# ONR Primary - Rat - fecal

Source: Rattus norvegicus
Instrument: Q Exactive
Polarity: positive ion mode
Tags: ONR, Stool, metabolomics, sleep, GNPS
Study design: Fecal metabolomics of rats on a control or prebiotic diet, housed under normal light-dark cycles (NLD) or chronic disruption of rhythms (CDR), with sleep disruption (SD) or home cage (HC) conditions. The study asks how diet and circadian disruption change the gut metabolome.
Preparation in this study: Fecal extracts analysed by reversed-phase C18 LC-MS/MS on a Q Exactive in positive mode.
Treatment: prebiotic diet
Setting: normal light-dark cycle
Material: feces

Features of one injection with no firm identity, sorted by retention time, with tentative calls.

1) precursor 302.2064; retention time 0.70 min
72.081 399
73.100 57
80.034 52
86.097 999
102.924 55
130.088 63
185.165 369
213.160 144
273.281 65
[M+H]+ of C14H27N3O4; a weak lead is Ile-Val-Ala, CCC(C)C(N)C(=O)NC(C(=O)NC(C)C(=O)O)C(C)C or something close to it.
Annotated peaks: 213.160: C11H21N2O2+ | 185.165: C10H21N2O+ | 86.097: C5H12N+ | 80.034: CH6NO3+ | 73.100: C5H13+ | 72.081: C4H10N+
Structure candidates for C14H27N3O4 [M+H]+, most likely first: Ile-Val-Ala, CCC(C)C(N)C(=O)NC(C(=O)NC(C)C(=O)O)C(C)C: 0.24 | Val-Ile-Ala, CCC(C)C(NC(=O)C(N)C(C)C)C(=O)NC(C)C(=O)O: 0.04 | Leu-Val-Ala, CC(C)CC(N)C(=O)NC(C(=O)NC(C)C(=O)O)C(C)C: 0.03 | none of these: 0.69

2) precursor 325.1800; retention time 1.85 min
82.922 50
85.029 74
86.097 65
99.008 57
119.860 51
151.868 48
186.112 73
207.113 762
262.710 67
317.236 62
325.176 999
Fragments with one fitting formula: 99.008 C4H3O3+, 86.097 C5H12N+, 85.029 C4H5O2+.

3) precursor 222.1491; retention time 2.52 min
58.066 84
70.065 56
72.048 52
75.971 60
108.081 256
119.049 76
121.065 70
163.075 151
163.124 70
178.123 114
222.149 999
Ion formula probably C13H20NO2+.
Annotated peaks: 222.149: C13H20NO2+ precursor | 178.123: C11H16NO+ | 163.075: C10H11O2+ | 121.065: C8H9O+ | 119.049: C8H7O+ | 108.081: C7H10N+ | 70.065: C4H8N+ | 58.066: C3H8N+
Structure candidates for C13H20NO2 [M]+, most likely first: trimethyl-[2-(4-methylbenzoyl)oxyethyl]azanium, Cc1ccc(C(=O)OCC[N+](C)(C)C)cc1: 0.19 | none of these: 0.81

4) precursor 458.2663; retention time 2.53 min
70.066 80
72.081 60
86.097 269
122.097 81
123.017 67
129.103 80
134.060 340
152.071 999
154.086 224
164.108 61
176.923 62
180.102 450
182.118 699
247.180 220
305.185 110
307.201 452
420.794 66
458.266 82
Ion formula probably C25H36N3O5+.
Annotated peaks: 458.266: C25H36N3O5+ precursor | 307.201: C17H27N2O3+ | 305.185: C17H25N2O3+ | 247.180: C15H23N2O+ | 182.118: C10H16NO2+ | 180.102: C10H14NO2+ | 164.108: C10H14NO+ | 154.086: C8H12NO2+ | 152.071: C8H10NO2+ | 134.060: C8H8NO+ | 129.103: C6H13N2O+ | 122.097: C8H12N+ | 86.097: C5H12N+ | 72.081: C4H10N+ | 70.066: C4H8N+

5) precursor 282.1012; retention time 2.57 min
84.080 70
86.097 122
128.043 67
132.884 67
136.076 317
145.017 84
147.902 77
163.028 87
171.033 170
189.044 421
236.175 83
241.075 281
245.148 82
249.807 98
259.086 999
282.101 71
Reads as metal adduct ion.

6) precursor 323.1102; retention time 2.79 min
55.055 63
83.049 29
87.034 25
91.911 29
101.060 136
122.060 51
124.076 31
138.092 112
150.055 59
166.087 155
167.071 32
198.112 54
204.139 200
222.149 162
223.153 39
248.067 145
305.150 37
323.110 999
Fragments with one fitting formula: 138.092 C8H12NO+, 122.060 C7H8NO+, 101.060 C5H9O2+, 83.049 C5H7O+, 55.055 C4H7+.

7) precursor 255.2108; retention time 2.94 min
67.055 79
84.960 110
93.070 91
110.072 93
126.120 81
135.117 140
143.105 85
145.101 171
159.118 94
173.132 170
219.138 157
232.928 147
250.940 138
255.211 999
Ion formula probably C19H27+. A better scan would help confirm this.

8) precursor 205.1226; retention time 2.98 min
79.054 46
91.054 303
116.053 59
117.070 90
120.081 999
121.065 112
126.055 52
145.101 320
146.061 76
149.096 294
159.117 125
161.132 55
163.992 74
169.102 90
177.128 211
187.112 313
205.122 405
Precursor loses H2O to 187.112, CO to 177.128, CH2O2 to 159.117, C2H4O2 to 145.101. Fragments with one fitting formula: 161.132 C12H17+, 159.117 C12H15+, 149.096 C10H13O+, 145.101 C11H13+, 121.065 C8H9O+, 117.070 C9H9+, 91.054 C7H7+. Commonly read as 91.054 (benzyl or tropylium), though other structures fit.

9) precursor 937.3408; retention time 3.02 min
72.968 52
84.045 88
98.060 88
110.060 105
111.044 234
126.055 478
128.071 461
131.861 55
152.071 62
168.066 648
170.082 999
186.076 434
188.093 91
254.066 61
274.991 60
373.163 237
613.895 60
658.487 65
Fragments with one fitting formula: 170.082 C8H12NO3+, 152.071 C8H10NO2+, 128.071 C6H10NO2+, 126.055 C6H8NO2+, 111.044 C6H7O2+, 110.060 C6H8NO+, 98.060 C5H8NO+, 84.045 C4H6NO+.

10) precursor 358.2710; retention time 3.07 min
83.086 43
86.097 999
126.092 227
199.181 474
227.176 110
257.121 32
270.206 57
Ion C18H36N3O4+, likely [M+H]+ of C18H35N3O4; structure open.
Annotated peaks: 270.206: C15H28NO3+ | 227.176: C12H23N2O2+ | 199.181: C11H23N2O+ | 126.092: C7H12NO+ | 86.097: C5H12N+ | 83.086: C6H11+
Structure candidates for C18H35N3O4 [M+H]+, most likely first: Leu-leu-leu, CC(C)CC(N)C(=O)NC(CC(C)C)C(=O)NC(CC(C)C)C(=O)O: 0.17 | none of these: 0.83

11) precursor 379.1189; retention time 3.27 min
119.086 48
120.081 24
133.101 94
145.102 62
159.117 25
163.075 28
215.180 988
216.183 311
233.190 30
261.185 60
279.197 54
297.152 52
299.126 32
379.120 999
Ion C17H24NaO6S+, likely [M+Na]+ of C17H24O6S; structure open. Another ion of the same compound would help confirm this.
Annotated peaks: 379.120: C17H24NaO6S+ precursor | 215.180: C16H23+ | 145.102: C11H13+ | 133.101: C10H13+ | 119.086: C9H11+

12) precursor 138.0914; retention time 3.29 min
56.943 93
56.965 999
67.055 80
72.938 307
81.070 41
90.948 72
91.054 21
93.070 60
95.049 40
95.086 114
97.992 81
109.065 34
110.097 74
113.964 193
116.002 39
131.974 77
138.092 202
Composition C8H12NO+; not identified further. Much of the strong signal is not assigned to this ion.

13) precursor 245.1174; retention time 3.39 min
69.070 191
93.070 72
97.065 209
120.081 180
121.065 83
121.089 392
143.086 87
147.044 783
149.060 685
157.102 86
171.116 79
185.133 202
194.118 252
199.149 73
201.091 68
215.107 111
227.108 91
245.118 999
Precursor loses H2O to 227.108, CH2O to 215.107, C2H2O3 to 171.116. Fragments with one fitting formula: 171.116 C13H15+, 157.102 C12H13+, 143.086 C11H11+, 121.065 C8H9O+, 120.081 C8H10N+, 97.065 C6H9O+, 93.070 C7H9+, 69.070 C5H9+. Commonly read as 120.081 (phenylalanine immonium), though other structures fit.

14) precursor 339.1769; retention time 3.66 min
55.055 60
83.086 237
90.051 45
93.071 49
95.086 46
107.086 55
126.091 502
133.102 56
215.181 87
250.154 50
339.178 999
Fragments with one fitting formula: 126.091 C7H12NO+, 107.086 C8H11+, 95.086 C7H11+, 93.071 C7H9+, 83.086 C6H11+, 55.055 C4H7+.

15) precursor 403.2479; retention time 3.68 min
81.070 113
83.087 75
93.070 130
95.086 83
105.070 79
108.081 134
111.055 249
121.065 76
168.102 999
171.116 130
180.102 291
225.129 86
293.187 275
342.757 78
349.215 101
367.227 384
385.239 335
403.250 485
Composition C24H35O5+; not identified further. A better scan would help confirm this. Much of the strong signal is not assigned to this ion.

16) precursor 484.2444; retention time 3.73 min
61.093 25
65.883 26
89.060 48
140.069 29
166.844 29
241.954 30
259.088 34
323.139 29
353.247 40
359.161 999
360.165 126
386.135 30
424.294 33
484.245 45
Ion formula probably C26H34N3O6+.
Annotated peaks: 484.245: C26H34N3O6+ precursor | 359.161: C19H23N2O5+ | 353.247: C24H33O2+

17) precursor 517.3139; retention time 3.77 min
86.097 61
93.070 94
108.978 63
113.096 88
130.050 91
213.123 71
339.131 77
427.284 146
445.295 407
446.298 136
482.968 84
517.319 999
Fragments with one fitting formula: 130.050 C5H8NO3+, 113.096 C7H13O+, 93.070 C7H9+, 86.097 C5H12N+.

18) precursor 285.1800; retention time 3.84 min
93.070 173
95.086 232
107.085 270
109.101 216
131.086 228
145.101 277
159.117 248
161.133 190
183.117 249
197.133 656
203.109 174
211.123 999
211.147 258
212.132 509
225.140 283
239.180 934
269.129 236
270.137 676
Fragments with one fitting formula: 109.101 C8H13+, 107.085 C8H11+, 95.086 C7H11+, 93.070 C7H9+.

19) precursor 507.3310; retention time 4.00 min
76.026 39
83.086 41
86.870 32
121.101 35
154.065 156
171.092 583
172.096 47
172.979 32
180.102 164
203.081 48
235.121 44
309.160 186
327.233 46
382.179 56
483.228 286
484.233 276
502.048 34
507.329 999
Fragments with one fitting formula: 171.092 C11H11N2+, 121.101 C9H13+, 83.086 C6H11+.

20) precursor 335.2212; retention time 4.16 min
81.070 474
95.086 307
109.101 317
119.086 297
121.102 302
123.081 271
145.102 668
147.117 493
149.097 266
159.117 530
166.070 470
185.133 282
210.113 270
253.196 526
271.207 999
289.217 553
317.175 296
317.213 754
Ion C20H31O4+, likely [M+H]+ of C20H30O4; structure open.
Annotated peaks: 289.217: C19H29O2+ | 271.207: C19H27O+ | 253.196: C19H25+ | 185.133: C14H17+ | 159.117: C12H15+ | 149.097: C10H13O+ | 147.117: C11H15+ | 145.102: C11H13+ | 123.081: C8H11O+ | 121.102: C9H13+ | 119.086: C9H11+ | 109.101: C8H13+ | 95.086: C7H11+ | 81.070: C6H9+
Structure candidates for C20H30O4 [M+H]+, most likely first: CC(C)C1(O)C=C2C(=O)CC3C(C)(C(=O)O)CCCC3(C)C2CC1: 0.06 | C=CC1(C)CC(O)C2(CCC3C(C)(C(=O)O)CCCC3(C)C2=O)C1: 0.05 | 9,13-Epidioxy-8(14)-abieten-18-oic acid, CC(C)C12C=C3CCC4C(C)(C(=O)O)CCCC4(C)C3(CC1)OO2: 0.05 | C=C1C2CCC3(CCC4C(C)(C(=O)O)CCCC4(C)C3(O)C2)C1O: 0.03 | CC(C)C1=CC23CCC4C(C)(C(=O)O)CCCC4(C)C2CC1OO3: 0.03 | none of these: 0.78

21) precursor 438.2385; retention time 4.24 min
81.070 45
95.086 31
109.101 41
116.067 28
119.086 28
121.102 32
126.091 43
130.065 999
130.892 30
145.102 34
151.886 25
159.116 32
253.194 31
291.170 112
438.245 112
Ion C25H32N3O4+, likely [M+H]+ of C25H31N3O4; structure open.
Annotated peaks: 291.170: C16H23N2O3+ | 130.065: C9H8N+ | 126.091: C7H12NO+ | 109.101: C8H13+ | 81.070: C6H9+

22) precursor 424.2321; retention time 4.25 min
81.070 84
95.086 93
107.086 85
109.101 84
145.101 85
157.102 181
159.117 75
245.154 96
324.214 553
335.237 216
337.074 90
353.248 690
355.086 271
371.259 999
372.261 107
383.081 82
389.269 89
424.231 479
Fragments with one fitting formula: 159.117 C12H15+, 157.102 C12H13+, 145.101 C11H13+, 109.101 C8H13+, 107.086 C8H11+, 95.086 C7H11+, 81.070 C6H9+.

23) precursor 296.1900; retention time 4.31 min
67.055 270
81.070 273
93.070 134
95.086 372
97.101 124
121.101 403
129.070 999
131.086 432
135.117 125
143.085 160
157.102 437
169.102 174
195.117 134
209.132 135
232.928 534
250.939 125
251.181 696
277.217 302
Fragments with one fitting formula: 135.117 C10H15+, 131.086 C10H11+, 121.101 C9H13+, 97.101 C7H13+, 95.086 C7H11+, 93.070 C7H9+, 81.070 C6H9+, 67.055 C5H7+.

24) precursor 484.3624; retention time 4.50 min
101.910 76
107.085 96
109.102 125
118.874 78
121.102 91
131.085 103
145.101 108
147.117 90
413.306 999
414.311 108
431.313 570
Ion C27H50NO6+, likely [M+NH4]+ of C27H46O6; structure open. Class: Steroids and steroid derivatives.
Annotated peaks: 413.306: C27H41O3+ | 147.117: C11H15+ | 145.101: C11H13+ | 131.085: C10H11+ | 121.102: C9H13+ | 109.102: C8H13+ | 107.085: C8H11+
Structure candidates for C27H46O6 [M+NH4]+, most likely first: CC(CCC(O)C(C)C(=O)O)C1CCC2C3C(O)CC4CC(O)CCC4(C)C3CC(O)C12C: 0.17 | CC(CCCC(C)(O)C(=O)O)C1CCC2C3C(O)CC4CC(O)CCC4(C)C3CC(O)C12C: 0.09 | CC(CCCC(C)C1CCC2C3C(O)CC4CC(O)C(O)CC4(C)C3CC(O)C12C)C(=O)O: 0.05 | CC(CC(O)CC(C)C1CCC2C3C(O)CC4CC(O)CCC4(C)C3CC(O)C12C)C(=O)O: 0.04 | CC(CCC(O)C(C)C(=O)O)C1C(O)CC2C3C(O)CC4CC(O)CCC4(C)C3CCC21C: 0.03 | none of these: 0.62

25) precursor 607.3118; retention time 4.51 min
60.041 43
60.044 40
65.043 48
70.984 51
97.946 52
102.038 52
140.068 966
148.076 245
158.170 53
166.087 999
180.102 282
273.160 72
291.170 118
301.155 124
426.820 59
Ion C33H43N4O7+, likely [M+H]+ of C33H42N4O7; structure open. Class: Tetrapyrroles and derivatives. A better scan would help confirm this.
Annotated peaks: 301.155: C17H21N2O3+ | 291.170: C16H23N2O3+ | 273.160: C16H21N2O2+ | 180.102: C10H14NO2+ | 166.087: C9H12NO2+ | 148.076: C9H10NO+ | 60.044: C2H6NO+
